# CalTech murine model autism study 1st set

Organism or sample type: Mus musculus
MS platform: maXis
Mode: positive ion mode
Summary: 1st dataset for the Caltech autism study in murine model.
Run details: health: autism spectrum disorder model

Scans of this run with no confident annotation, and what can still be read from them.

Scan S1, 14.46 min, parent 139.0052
Masse 79.982, Int. 96; Masse 95.961, Int. 55; Masse 95.972, Int. 70; Masse 98.975, Int. 999 = H3O4S+ (C3H4 lost); Masse 99.950, Int. 148; Masse 111.082, Int. 141; Masse 116.984, Int. 259; Masse 117.071, Int. 89; Masse 118.985, Int. 59; Masse 120.951, Int. 107; Masse 120.996, Int. 85 = C3H5O3S+ (H2O lost); Masse 125.964, Int. 70; Masse 134.999, Int. 163; Masse 139.002, Int. 418.
Result: Tentative composition C3H7O4S+. A better scan would help confirm this. Estimated probability 0.81.

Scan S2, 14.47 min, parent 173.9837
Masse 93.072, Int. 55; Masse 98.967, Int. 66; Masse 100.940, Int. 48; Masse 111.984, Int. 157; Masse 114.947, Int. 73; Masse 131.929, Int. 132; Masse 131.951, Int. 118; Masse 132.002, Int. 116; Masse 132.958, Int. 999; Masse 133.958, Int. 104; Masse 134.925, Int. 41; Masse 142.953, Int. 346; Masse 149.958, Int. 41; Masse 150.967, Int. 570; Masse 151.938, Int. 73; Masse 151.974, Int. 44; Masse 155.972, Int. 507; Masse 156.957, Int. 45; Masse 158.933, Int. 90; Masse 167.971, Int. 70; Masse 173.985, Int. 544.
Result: Reads as inorganic or metal-containing ion. Estimated probability 0.80.

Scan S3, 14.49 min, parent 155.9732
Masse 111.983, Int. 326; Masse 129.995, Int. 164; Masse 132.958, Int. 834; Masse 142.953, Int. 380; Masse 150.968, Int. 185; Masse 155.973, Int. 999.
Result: Reads as inorganic or metal-containing ion. Estimated probability 0.80.

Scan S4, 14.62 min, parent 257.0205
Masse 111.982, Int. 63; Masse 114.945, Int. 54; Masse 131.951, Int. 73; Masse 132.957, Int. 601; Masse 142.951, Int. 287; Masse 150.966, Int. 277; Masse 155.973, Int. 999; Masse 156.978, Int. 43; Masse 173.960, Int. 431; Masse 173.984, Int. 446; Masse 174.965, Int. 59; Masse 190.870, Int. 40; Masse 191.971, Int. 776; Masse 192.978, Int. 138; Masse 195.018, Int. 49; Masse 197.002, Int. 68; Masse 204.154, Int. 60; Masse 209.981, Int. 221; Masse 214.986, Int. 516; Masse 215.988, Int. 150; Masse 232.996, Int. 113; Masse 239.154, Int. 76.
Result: Reads as inorganic or metal-containing ion. Estimated probability 0.80.

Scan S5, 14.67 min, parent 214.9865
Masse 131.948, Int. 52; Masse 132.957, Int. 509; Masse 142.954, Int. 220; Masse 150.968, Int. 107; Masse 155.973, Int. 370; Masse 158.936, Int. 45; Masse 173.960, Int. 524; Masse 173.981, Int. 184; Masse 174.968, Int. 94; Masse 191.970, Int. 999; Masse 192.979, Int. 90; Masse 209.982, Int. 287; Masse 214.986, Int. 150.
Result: Reads as inorganic or metal-containing ion. Estimated probability 0.80.

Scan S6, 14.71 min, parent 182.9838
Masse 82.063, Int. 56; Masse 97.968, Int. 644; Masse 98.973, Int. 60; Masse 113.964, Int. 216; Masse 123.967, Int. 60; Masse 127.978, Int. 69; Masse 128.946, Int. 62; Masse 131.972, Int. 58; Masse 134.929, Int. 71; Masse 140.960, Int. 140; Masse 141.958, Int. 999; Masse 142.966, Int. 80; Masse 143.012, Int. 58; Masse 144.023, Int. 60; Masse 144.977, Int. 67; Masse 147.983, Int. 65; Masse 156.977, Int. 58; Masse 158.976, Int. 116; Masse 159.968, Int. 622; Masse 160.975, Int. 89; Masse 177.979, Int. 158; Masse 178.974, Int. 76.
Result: Reads as inorganic or metal-containing ion. Estimated probability 0.80.

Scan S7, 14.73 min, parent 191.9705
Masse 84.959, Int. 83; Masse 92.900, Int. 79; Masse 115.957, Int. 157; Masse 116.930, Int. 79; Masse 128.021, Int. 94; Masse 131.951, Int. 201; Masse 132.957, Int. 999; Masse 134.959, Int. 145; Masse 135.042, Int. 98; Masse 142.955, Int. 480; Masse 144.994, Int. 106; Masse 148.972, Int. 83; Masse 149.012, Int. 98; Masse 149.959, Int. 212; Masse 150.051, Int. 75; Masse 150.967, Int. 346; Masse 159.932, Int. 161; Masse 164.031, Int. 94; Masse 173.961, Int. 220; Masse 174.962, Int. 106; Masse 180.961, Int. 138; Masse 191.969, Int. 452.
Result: Tentative composition C5H4Cl2N3O+. A better scan would help confirm this. Much of the strong signal is not assigned to this ion.

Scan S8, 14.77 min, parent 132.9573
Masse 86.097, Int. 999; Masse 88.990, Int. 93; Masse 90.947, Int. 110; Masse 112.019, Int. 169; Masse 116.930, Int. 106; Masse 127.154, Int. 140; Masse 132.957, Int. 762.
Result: Likely iron adduct ion: FeC2H5O3+. A better scan would help confirm this. Estimated probability 0.91.

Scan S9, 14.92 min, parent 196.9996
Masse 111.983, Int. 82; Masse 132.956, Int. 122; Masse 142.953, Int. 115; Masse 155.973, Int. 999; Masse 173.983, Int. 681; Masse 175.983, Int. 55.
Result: Reads as inorganic or metal-containing ion. Estimated probability 0.80.

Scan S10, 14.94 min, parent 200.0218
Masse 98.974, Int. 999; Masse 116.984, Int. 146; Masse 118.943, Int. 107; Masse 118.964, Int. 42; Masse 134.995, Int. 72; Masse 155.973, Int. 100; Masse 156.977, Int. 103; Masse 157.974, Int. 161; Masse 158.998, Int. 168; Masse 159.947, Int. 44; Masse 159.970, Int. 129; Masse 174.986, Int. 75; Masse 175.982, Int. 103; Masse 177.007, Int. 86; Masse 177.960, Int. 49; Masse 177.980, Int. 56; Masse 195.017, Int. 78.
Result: Reads as inorganic or metal-containing ion. Estimated probability 0.80.

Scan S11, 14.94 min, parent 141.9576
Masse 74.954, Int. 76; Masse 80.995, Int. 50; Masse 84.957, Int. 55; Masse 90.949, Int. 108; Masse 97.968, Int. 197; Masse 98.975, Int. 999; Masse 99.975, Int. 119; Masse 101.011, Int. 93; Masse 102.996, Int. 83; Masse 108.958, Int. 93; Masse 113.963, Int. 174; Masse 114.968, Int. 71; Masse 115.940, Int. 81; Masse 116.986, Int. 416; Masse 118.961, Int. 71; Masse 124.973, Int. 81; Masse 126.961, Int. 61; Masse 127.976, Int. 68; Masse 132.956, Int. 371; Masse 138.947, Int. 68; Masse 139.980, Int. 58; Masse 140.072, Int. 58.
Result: Reads as inorganic or metal-containing ion. Estimated probability 0.80.

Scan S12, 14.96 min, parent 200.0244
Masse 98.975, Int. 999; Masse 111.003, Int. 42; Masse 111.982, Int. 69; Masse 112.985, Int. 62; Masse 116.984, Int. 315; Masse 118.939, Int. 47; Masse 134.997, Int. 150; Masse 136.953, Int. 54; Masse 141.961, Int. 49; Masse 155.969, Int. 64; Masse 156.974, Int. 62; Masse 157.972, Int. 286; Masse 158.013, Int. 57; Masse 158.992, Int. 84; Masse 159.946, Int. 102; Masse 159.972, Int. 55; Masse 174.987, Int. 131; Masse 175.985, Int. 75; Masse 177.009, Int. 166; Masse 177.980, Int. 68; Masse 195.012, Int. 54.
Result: Reads as inorganic or metal-containing ion. Estimated probability 0.80.

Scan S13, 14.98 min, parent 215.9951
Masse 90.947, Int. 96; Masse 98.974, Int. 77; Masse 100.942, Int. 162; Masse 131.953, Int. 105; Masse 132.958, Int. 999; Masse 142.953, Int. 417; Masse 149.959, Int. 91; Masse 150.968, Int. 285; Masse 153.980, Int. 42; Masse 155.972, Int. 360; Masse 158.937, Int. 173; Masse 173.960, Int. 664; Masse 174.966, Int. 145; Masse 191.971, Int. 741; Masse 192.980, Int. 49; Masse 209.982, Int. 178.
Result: Reads as inorganic or metal-containing ion. Estimated probability 0.80.

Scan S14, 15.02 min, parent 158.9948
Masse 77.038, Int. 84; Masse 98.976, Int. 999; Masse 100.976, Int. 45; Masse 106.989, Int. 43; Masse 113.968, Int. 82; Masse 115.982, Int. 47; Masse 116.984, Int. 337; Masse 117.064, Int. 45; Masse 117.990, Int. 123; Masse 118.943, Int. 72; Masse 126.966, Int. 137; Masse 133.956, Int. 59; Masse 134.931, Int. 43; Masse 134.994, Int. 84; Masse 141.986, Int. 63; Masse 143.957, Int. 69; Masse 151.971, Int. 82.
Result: Reads as inorganic or metal-containing ion. Estimated probability 0.80.
